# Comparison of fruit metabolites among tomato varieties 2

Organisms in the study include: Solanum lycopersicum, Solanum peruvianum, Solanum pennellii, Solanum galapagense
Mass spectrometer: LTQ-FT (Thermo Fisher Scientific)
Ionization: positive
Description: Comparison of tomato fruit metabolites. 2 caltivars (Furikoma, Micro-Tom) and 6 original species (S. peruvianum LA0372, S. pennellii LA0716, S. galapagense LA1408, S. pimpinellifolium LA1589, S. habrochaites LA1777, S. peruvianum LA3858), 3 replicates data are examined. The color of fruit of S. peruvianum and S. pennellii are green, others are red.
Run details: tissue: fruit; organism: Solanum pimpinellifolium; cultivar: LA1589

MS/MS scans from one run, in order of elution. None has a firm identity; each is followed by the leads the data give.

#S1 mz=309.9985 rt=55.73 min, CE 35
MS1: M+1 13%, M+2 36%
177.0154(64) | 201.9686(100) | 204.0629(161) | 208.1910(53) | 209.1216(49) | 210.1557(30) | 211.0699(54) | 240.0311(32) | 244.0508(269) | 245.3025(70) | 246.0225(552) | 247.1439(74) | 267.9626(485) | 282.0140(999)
Reads as inorganic or metal-containing ion. A better scan would help confirm this. (p = 0.78)

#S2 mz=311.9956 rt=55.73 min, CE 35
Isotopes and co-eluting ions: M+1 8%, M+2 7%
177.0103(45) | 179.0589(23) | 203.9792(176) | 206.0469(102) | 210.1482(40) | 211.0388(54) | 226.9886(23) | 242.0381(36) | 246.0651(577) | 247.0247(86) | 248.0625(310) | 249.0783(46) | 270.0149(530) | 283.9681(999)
Reads as inorganic or metal-containing ion. A better scan would help confirm this. (p = 0.78)

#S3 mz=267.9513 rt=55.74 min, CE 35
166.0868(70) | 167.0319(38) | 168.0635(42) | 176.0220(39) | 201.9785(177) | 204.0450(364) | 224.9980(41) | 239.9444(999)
Reads as inorganic or metal-containing ion. A better scan would help confirm this. (p = 0.78)

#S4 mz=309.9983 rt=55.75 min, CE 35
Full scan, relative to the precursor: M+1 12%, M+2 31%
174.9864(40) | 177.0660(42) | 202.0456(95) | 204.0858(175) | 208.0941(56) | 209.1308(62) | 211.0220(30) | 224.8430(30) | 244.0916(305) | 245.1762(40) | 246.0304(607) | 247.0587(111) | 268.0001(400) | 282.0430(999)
Reads as inorganic or metal-containing ion. A better scan would help confirm this. (p = 0.78)

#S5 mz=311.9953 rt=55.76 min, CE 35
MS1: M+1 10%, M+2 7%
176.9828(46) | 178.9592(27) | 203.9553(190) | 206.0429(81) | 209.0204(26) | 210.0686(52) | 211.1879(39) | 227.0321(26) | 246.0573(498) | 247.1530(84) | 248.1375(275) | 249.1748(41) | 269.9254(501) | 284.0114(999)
Reads as inorganic or metal-containing ion. A better scan would help confirm this. (p = 0.78)

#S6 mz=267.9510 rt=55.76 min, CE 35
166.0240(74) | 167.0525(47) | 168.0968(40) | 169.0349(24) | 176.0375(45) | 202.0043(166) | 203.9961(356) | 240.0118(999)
Reads as inorganic or metal-containing ion. A better scan would help confirm this. (p = 0.78)

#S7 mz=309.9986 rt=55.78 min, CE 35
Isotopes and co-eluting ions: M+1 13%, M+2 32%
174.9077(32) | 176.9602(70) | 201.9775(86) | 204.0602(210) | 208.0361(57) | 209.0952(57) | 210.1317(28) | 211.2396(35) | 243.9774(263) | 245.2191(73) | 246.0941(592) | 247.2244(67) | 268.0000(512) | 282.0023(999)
Reads as inorganic or metal-containing ion. A better scan would help confirm this. (p = 0.78)

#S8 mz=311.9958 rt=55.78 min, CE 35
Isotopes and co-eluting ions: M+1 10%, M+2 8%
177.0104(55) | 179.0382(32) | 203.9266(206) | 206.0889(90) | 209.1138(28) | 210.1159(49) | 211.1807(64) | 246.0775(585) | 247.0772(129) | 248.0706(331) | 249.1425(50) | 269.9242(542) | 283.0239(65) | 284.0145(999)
Reads as metal adduct ion. A better scan would help confirm this. (p = 0.69)
